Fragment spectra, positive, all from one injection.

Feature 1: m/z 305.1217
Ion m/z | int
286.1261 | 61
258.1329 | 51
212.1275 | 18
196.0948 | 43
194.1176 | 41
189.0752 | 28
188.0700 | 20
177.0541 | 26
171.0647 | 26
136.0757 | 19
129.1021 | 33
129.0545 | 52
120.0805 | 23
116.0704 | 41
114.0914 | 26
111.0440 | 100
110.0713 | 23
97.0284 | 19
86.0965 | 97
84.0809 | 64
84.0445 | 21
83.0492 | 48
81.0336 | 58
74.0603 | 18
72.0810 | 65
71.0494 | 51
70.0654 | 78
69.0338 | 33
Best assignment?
Fragments with one fitting formula: 120.0805 C8H10N+, 116.0704 C5H10NO2+, 86.0965 C5H12N+, 84.0809 C5H10N+, 84.0445 C4H6NO+, 74.0603 C3H8NO+, 72.0810 C4H10N+, 71.0494 C4H7O+, 70.0654 C4H8N+, 69.0338 C4H5O+. RT 1.8 min.

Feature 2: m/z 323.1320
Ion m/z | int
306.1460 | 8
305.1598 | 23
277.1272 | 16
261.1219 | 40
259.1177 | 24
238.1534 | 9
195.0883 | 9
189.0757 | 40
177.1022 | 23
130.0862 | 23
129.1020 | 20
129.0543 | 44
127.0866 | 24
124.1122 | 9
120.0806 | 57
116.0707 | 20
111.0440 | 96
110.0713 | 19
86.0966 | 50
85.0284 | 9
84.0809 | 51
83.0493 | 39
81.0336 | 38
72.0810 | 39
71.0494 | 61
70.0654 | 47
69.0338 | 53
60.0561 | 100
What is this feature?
Precursor loses CH2O2 to 277.1272, CH2O2 + H2O to 259.1177. Fragments with one fitting formula: 120.0806 C8H10N+, 116.0707 C5H10NO2+, 86.0966 C5H12N+, 85.0284 C4H5O2+, 84.0809 C5H10N+, 83.0493 C5H7O+, 72.0810 C4H10N+, 71.0494 C4H7O+, 70.0654 C4H8N+, 69.0338 C4H5O+. RT 1.0 min.

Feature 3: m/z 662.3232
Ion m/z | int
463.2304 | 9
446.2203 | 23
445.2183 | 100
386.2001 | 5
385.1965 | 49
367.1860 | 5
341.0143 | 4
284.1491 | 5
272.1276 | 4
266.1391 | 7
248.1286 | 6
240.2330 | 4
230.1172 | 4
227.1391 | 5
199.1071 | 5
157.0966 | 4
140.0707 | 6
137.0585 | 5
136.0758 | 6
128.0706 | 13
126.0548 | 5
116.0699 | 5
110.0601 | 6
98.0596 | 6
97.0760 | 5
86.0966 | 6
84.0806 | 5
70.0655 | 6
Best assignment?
Fragments with one fitting formula: 97.0760 C5H9N2+, 86.0966 C5H12N+, 70.0655 C4H8N+. RT 0.7 min.

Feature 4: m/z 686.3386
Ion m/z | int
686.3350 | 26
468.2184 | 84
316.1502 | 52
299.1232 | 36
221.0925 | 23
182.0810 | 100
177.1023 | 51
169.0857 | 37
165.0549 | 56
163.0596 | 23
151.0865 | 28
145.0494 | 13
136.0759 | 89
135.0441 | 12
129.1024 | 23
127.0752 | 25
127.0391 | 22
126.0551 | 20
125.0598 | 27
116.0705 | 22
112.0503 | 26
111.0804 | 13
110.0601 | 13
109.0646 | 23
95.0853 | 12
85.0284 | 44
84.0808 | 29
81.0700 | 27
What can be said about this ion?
Fragments with one fitting formula: 136.0759 C8H10NO+, 129.1024 C6H13N2O+, 127.0391 C6H7O3+, 126.0551 C6H8NO2+, 125.0598 C7H9O2+, 116.0705 C5H10NO2+, 95.0853 C7H11+, 85.0284 C4H5O2+, 84.0808 C5H10N+, 81.0700 C6H9+. RT 0.3 min.

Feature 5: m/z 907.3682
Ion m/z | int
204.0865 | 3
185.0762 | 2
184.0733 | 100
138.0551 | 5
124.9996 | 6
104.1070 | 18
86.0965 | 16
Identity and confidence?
Fragments with one fitting formula: 104.1070 C5H14NO+, 86.0965 C5H12N+. RT 1.7 min.

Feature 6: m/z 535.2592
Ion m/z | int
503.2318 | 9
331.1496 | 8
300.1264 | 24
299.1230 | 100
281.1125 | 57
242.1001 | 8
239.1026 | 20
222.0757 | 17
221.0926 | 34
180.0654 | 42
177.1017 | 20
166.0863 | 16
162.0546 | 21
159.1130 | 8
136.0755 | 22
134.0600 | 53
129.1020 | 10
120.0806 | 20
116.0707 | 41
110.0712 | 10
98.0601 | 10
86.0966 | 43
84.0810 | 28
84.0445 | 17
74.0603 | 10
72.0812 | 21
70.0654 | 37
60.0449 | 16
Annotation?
Fragments with one fitting formula: 120.0806 C8H10N+, 116.0707 C5H10NO2+, 86.0966 C5H12N+, 84.0810 C5H10N+, 84.0445 C4H6NO+, 74.0603 C3H8NO+, 72.0812 C4H10N+, 70.0654 C4H8N+, 60.0449 C2H6NO+. RT 0.6 min.

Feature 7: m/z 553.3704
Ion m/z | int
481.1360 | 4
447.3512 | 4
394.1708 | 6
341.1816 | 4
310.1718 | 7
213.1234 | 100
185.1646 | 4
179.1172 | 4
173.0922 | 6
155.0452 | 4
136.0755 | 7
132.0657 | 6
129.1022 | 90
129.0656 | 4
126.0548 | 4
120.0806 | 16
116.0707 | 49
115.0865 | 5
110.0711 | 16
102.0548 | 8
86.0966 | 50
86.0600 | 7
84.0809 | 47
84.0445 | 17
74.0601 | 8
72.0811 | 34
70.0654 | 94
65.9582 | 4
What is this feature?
Fragments with one fitting formula: 132.0657 C5H10NO3+, 120.0806 C8H10N+, 116.0707 C5H10NO2+, 102.0548 C4H8NO2+, 86.0966 C5H12N+, 86.0600 C4H8NO+, 84.0809 C5H10N+, 84.0445 C4H6NO+, 74.0601 C3H8NO+, 72.0811 C4H10N+, 70.0654 C4H8N+. RT 1.7 min.

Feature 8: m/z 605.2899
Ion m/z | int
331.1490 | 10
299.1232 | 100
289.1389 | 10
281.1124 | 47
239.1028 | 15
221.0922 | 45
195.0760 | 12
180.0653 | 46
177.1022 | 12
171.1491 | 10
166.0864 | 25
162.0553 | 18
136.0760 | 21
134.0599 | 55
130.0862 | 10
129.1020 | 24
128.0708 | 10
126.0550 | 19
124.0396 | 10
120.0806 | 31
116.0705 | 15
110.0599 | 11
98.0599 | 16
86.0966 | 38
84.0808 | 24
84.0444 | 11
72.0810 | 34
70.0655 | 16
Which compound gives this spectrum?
Fragments with one fitting formula: 136.0760 C8H10NO+, 128.0708 C6H10NO2+, 124.0396 C6H6NO2+, 120.0806 C8H10N+, 116.0705 C5H10NO2+, 86.0966 C5H12N+, 84.0808 C5H10N+, 84.0444 C4H6NO+, 72.0810 C4H10N+, 70.0655 C4H8N+. RT 0.5 min.

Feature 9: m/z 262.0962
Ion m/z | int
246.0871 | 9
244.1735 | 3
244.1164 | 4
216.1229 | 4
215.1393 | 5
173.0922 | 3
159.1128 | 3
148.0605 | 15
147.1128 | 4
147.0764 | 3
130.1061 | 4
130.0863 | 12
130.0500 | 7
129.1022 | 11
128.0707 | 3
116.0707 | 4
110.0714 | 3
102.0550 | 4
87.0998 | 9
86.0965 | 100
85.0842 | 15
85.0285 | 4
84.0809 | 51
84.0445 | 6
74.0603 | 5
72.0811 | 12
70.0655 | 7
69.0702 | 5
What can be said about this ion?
Fragments with one fitting formula: 130.0500 C5H8NO3+, 86.0965 C5H12N+, 84.0809 C5H10N+, 84.0445 C4H6NO+, 74.0603 C3H8NO+, 72.0811 C4H10N+, 70.0655 C4H8N+. RT 0.4 min.

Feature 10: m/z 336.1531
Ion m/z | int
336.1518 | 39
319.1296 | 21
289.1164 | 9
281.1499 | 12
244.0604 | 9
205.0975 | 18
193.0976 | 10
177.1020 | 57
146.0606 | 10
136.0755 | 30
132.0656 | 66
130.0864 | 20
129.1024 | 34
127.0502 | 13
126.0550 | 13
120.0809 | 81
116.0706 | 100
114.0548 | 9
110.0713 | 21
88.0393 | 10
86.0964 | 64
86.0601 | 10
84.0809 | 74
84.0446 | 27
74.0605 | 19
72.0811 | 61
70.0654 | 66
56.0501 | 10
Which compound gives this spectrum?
Likely formula C16H21N3O5 ([M+H]+, ion C16H22N3O5+). Likely class: Carboxylic acids and derivatives. RT 0.7 min.
Structure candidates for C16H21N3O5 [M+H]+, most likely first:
- 14% Gly-Tyr-Pro, NCC(=O)NC(Cc1ccc(O)cc1)C(=O)N1CCCC1C(=O)O
- 86% something else
Peaks:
- 56.0501 C3H6N+
- 70.0654 C4H8N+
- 72.0811 C4H10N+
- 74.0605 C3H8NO+
- 84.0446 C4H6NO+
- 84.0809 C5H10N+
- 86.0601 C4H8NO+
- 86.0964 C5H12N+
- 88.0393 C3H6NO2+
- 110.0713 C5H8N3+
- 114.0548 C5H8NO2+
- 116.0706 C5H10NO2+
- 120.0809 C8H10N+
- 126.0550 C6H8NO2+
- 127.0502 C5H7N2O2+
- 129.1024 C6H13N2O+
- 130.0864 C6H12NO2+
- 132.0656 C5H10NO3+
- 136.0755 C8H10NO+
- 146.0606 C9H8NO+
- 177.1020 C10H13N2O+
- 193.0976 C10H13N2O2+
- 205.0975 C11H13N2O2+
- 244.0604 C13H10NO4+ (C3H12N2O lost)
- 281.1499 C14H21N2O4+ (C2HNO lost)
- 289.1164 C15H17N2O4+ (CH5NO lost)
- 319.1296 C16H19N2O5+ (NH3 lost)
- 336.1518 precursor

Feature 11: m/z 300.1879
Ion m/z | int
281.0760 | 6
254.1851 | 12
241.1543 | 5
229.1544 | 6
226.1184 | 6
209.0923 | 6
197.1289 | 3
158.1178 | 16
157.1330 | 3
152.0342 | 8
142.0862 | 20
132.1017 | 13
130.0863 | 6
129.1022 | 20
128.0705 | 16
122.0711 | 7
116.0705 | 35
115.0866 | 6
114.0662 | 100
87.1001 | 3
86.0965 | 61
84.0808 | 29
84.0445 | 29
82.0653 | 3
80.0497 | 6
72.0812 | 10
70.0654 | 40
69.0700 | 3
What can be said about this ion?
Fragments with one fitting formula: 158.1178 C8H16NO2+, 116.0705 C5H10NO2+, 115.0866 C5H11N2O+, 86.0965 C5H12N+, 84.0808 C5H10N+, 84.0445 C4H6NO+, 80.0497 C5H6N+, 72.0812 C4H10N+, 70.0654 C4H8N+. RT 1.1 min.

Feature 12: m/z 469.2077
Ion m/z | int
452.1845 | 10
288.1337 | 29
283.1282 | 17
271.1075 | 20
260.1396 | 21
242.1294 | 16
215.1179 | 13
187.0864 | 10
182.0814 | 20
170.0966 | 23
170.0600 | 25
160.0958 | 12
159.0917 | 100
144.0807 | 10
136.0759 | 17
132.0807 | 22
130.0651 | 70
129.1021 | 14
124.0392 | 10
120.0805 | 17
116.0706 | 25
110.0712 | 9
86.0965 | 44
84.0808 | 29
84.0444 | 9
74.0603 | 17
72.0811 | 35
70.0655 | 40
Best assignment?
[M+H]+ of C24H28N4O6; probably CC(O)C(NC(=O)C(N)Cc1c[nH]c2ccccc12)C(=O)NC(Cc1ccc(O)cc1)C(=O)O or a near isomer. Likely class: Polypeptides. RT 2.2 min.
Structure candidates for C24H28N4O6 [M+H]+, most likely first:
- 76% CC(O)C(NC(=O)C(N)Cc1c[nH]c2ccccc12)C(=O)NC(Cc1ccc(O)cc1)C(=O)O
- 24% something else
Peaks:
- 70.0655 C4H8N+
- 72.0811 C4H10N+
- 74.0603 C3H8NO+
- 84.0444 C4H6NO+
- 84.0808 C5H10N+
- 86.0965 C5H12N+
- 110.0712 C5H8N3+
- 116.0706 C5H10NO2+
- 120.0805 C8H10N+
- 124.0392 C6H6NO2+
- 129.1021 C6H13N2O+
- 130.0651 C9H8N+
- 132.0807 C9H10N+
- 136.0759 C8H10NO+
- 144.0807 C10H10N+
- 159.0917 C10H11N2+
- 170.0600 C11H8NO+
- 170.0966 C12H12N+
- 182.0814 C9H12NO3+
- 187.0864 C11H11N2O+
- 215.1179 C13H15N2O+
- 242.1294 C14H16N3O+
- 260.1396 C14H18N3O2+
- 271.1075 C15H15N2O3+
- 283.1282 C13H19N2O5+
- 288.1337 C15H18N3O3+

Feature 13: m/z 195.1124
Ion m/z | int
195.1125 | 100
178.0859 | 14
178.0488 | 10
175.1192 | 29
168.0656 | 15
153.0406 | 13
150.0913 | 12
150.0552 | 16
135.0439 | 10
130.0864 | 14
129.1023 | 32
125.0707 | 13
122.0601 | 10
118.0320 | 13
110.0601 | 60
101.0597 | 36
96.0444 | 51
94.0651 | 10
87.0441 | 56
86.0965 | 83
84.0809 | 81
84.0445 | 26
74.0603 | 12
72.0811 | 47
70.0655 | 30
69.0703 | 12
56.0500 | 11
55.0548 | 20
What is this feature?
Likely formula C10H14N2O2 ([M+H]+, ion C10H15N2O2+). RT 0.4 min.
Peaks:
- 55.0548 C4H7+
- 56.0500 C3H6N+
- 69.0703 C5H9+
- 70.0655 C4H8N+
- 72.0811 C4H10N+
- 74.0603 C3H8NO+
- 84.0445 C4H6NO+
- 84.0809 C5H10N+
- 86.0965 C5H12N+
- 87.0441 C4H7O2+
- 94.0651 C6H8N+
- 96.0444 C5H6NO+ (C5H9NO lost)
- 101.0597 C5H9O2+ (C5H6N2 lost)
- 110.0601 C6H8NO+ (C4H7NO lost)
- 122.0601 C7H8NO+ (C3H7NO lost)
- 125.0707 C6H9N2O+ (C4H6O lost)
- 129.1023 C6H13N2O+ (C4H2O lost)
- 130.0864 C6H12NO2+ (C4H3N lost)
- 135.0439 C8H7O2+ (C2H8N2 lost)
- 150.0552 C8H8NO2+ (C2H7N lost)
- 150.0913 C9H12NO+ (CH3NO lost)
- 178.0859 C10H12NO2+ (NH3 lost)
- 195.1125 precursor

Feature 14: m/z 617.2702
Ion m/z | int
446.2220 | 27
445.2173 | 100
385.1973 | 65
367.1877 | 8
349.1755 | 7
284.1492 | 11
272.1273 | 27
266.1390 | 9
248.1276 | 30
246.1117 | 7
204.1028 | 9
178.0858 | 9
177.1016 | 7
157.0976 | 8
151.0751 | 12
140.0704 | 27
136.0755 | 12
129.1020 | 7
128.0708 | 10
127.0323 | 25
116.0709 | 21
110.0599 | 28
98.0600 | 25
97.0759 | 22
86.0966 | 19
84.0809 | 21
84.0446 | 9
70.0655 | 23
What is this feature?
Fragments with one fitting formula: 128.0708 C6H10NO2+, 116.0709 C5H10NO2+, 97.0759 C5H9N2+, 86.0966 C5H12N+, 84.0809 C5H10N+, 84.0446 C4H6NO+, 70.0655 C4H8N+. RT 0.6 min.

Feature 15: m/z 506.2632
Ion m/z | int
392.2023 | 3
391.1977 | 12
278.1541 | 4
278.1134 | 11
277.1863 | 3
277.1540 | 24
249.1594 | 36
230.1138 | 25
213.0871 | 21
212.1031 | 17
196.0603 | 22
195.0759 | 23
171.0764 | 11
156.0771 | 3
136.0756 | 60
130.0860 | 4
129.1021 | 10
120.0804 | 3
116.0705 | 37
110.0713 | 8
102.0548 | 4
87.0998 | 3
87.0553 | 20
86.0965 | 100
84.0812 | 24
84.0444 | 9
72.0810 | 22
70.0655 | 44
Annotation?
Fragments with one fitting formula: 116.0705 C5H10NO2+, 87.0553 C3H7N2O+, 86.0965 C5H12N+, 84.0812 C5H10N+, 84.0444 C4H6NO+, 72.0810 C4H10N+, 70.0655 C4H8N+. RT 1.6 min.

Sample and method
Species: Mus musculus
MS platform: Q Exactive
Study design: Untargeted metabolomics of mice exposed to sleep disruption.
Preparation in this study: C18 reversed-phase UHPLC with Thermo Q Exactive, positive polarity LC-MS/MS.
Strain: C57BL/6N
Method: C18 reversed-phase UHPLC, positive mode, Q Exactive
Treatment: sleep disruption (group not specified)
Project: ONR MouseStudy
Accession: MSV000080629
